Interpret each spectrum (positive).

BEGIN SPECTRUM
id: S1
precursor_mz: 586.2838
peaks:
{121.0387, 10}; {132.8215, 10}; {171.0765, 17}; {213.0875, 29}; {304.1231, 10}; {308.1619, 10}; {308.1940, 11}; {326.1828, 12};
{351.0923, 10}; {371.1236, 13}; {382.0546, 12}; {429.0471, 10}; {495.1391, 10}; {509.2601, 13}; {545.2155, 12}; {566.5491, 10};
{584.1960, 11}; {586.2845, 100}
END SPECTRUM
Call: Ion formula C24H40N7O10+; adduct and structure open. A better scan would help confirm this. Observed at 1.5 min.

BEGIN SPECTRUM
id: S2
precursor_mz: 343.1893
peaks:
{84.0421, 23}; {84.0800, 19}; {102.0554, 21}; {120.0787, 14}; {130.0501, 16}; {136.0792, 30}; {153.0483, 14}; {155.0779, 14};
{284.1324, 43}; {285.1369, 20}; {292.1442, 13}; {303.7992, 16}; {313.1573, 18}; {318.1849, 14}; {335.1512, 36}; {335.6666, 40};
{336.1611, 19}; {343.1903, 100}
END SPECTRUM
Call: Fragments with one fitting formula: 130.0501 C5H8NO3+, 102.0554 C4H8NO2+. Observed at 1.5 min.

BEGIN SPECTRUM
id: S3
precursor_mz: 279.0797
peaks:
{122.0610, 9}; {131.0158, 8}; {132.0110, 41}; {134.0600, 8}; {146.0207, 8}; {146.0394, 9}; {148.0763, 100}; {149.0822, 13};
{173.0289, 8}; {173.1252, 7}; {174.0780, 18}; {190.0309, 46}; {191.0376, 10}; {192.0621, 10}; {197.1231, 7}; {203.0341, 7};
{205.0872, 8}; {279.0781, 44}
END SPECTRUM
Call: [M+H]+ of C13H14N2O3S; best candidate, uncertain: O=C(O)C1CSC(Cc2c[nH]c3ccc(O)cc23)N1. Observed at 1.6 min.
Chance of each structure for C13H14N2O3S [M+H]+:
- O=C(O)C1CSC(Cc2c[nH]c3ccc(O)cc23)N1 (67%)
- other (33%)

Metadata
Source: Mus musculus
Mass spectrometer: Bruker impact HD (Q-TOF)
Preparation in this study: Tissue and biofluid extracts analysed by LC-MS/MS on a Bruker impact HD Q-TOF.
Material: maternal small intestine
Treatment: saline (vehicle control)
Time: embryonic day 17.5
Dataset: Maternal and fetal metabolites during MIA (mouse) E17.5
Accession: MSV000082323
